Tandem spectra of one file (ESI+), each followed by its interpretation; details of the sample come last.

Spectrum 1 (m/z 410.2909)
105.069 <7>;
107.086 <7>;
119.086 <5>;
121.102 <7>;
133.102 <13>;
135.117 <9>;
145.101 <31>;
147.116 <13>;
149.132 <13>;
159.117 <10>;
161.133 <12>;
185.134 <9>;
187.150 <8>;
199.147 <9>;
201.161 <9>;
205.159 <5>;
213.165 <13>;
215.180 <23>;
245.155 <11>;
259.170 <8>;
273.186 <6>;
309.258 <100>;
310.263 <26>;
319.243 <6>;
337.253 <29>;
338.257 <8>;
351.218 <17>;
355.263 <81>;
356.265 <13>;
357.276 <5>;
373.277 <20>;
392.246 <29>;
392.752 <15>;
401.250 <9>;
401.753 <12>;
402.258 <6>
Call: The ion is C23H40NO5+. This scan alone may not settle the call. Much of the strong signal is not assigned to this ion. Eluted at 5.7 min.

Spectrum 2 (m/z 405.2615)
213.009 <3>;
283.266 <10> [C18H35O2+];
405.262 <100> [precursor]
Call: The ion is C22H38NaO5+. This scan alone may not settle the call. Confidence 0.90. Eluted at 6.8 min.
Possible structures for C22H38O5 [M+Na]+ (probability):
misoprostol, CCCCC(C)(O)CC=CC1C(O)CC(=O)C1CCCCCCC(=O)OC, p=0.12
something else, p=0.88

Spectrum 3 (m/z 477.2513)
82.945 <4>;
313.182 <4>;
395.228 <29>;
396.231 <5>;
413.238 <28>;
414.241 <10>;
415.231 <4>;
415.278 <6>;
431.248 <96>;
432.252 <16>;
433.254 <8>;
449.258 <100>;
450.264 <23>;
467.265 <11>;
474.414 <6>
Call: Precursor loses CO to 449.258, CH2O2 to 431.248, CH2O2 + H2O to 413.238. Formula candidates: C25H38N2O5P+ 0.52. If right, neutral C25H37N2O5P, [M+H]+. If C25H38N2O5P+: fragments: 449.258 C24H38N2O4P+, 431.248 C24H36N2O3P+. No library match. Eluted at 6.0 min.

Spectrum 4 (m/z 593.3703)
69.070 <8> [C5H9+];
97.067 <8>;
109.105 <7>;
123.081 <6> [C8H11O+];
133.102 <12> [C10H13+];
145.101 <9> [C11H13+];
147.115 <11>;
157.103 <6>;
159.114 <6>;
161.095 <6>;
173.096 <10> [C12H13O+];
175.109 <7>;
191.180 <8> [C14H23+];
193.195 <12> [C14H25+];
197.134 <8> [C15H17+];
199.144 <6>;
201.130 <6>;
211.147 <9>;
213.128 <12> [C15H17O+];
215.144 <13> [C15H19O+];
223.149 <6> [C17H19+];
227.145 <13> [C16H19O+];
237.170 <6> [C11H25O5+];
241.160 <20> [C17H21O+];
245.230 <6>;
257.224 <10>;
259.243 <9> [C19H31+];
269.194 <14>;
285.257 <10> [C21H33+];
363.307 <18> [C27H39+];
381.316 <88> [C27H41O+];
382.319 <34>;
383.324 <7>;
399.325 <100> [C27H43O2+];
400.332 <43>;
417.339 <45> [C27H45O3+]
Call: Ion C33H53O9+, likely [M+H]+ of C33H52O9; structure open. Confidence 0.73. Eluted at 6.0 min.

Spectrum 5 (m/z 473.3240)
85.029 <17> [C4H5O2+];
125.132 <3> [C9H17+];
144.103 <4>;
283.190 <4>;
395.319 <6> [C24H43O4+ (C3H3NaO lost)];
413.239 <3>;
471.306 <5>;
473.325 <100> [precursor]
Call: Tentative composition C27H46NaO5+. Confidence 0.69. Eluted at 6.2 min.

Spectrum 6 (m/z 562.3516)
188.069 <4> [C9H11NNaO2+];
397.274 <17>;
398.265 <6>;
544.338 <4> [C33H47NNaO4+ (H2O lost)];
562.351 <100> [precursor]
Call: [M+Na]+ of C33H49NO5; probably Phe-DCA, CC(CCC(=O)NC(Cc1ccccc1)C(=O)O)C1CCC2C3CCC4CC(O)CCC4(C)C3CC(O)C12C or a near isomer. Confidence 0.81. Eluted at 6.4 min.
Possible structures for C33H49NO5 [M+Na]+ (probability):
Phe-DCA, CC(CCC(=O)NC(Cc1ccccc1)C(=O)O)C1CCC2C3CCC4CC(O)CCC4(C)C3CC(O)C12C, p=0.40
Phenylalanine conjugated chenodeoxycholic acid, CC(CCC(=O)NC(Cc1ccccc1)C(=O)O)C1CCC2C3C(O)CC4CC(O)CCC4(C)C3CCC12C, p=0.14
COC(=O)C(NC(=O)CCC(C)C1CCC2C3CCC4CC(O)CCC4(C)C3CC(O)C12C)c1ccccc1, p=0.06
something else, p=0.40

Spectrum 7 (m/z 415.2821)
93.073 <5>;
105.068 <8>;
107.088 <9>;
121.105 <5>;
131.085 <5>;
133.064 <6> [C7H10NaO+];
134.071 <5>;
135.117 <16> [C10H15+];
145.104 <6>;
147.118 <14> [C11H15+];
157.104 <10>;
159.117 <6> [C12H15+];
161.133 <17> [C12H17+];
169.107 <6>;
175.149 <8> [C13H19+];
201.164 <12> [C15H21+];
213.167 <5>;
215.179 <6>;
221.153 <8>;
227.179 <11>;
255.212 <8> [C19H27+];
337.255 <9> [C24H33O+ (H7NaO3 lost)];
355.263 <12>;
357.282 <21> [C24H37O2+ (H3NaO2 lost)];
358.283 <11>;
397.308 <28>;
398.314 <8>;
413.265 <64>;
415.281 <100> [precursor]
Call: The ion is C24H40NaO4+. Likely class: Steroids and steroid derivatives. Confidence 1.00. Eluted at 6.1 min.

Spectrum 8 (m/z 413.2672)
85.029 <6> [C4H5O2+];
93.070 <3> [C7H9+];
133.106 <3>;
147.110 <2>;
149.135 <2>;
161.138 <2>;
203.181 <2> [C15H23+];
321.274 <2>;
357.279 <5>;
411.278 <3>;
413.267 <100> [precursor]
Call: [M+Na]+ of C24H38O4; probably 7alpha-hydroxy-3-oxo-5beta-cholan-24-oate, CC(CCC(=O)O)C1CCC2C3C(O)CC4CC(=O)CCC4(C)C3CCC12C or a near isomer. This scan alone may not settle the call. Confidence 0.74. Eluted at 5.5 min.
Possible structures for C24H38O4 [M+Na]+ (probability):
Apocholic acid, CC(CCC(=O)O)C1CCC2=C3CCC4CC(O)CCC4(C)C3CC(O)C21C, p=0.29
7alpha-hydroxy-3-oxo-5beta-cholan-24-oate, CC(CCC(=O)O)C1CCC2C3C(O)CC4CC(=O)CCC4(C)C3CCC12C, p=0.16
3beta,6beta-Dihydroxychol-4-en-24-oic Acid, CC(CCC(=O)O)C1CCC2C3CC(O)C4=CC(O)CCC4(C)C3CCC12C, p=0.11
COC(=O)CC(C)C1CCC2C3C(O)CC4CC(=O)CCC4(C)C3CCC12C, p=0.05
3beta,19-Dihydroxychol-5-en-24-oic Acid, CC(CCC(=O)O)C1CCC2C3CC=C4CC(O)CCC4(CO)C3CCC12C, p=0.04
something else, p=0.35

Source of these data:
Source: Acinonyx jubatus
MS platform: maXis
Run details: material: feces; health: healthy; method: C18 positive ESI maXis; treatment: diet change to new meat diet
Title: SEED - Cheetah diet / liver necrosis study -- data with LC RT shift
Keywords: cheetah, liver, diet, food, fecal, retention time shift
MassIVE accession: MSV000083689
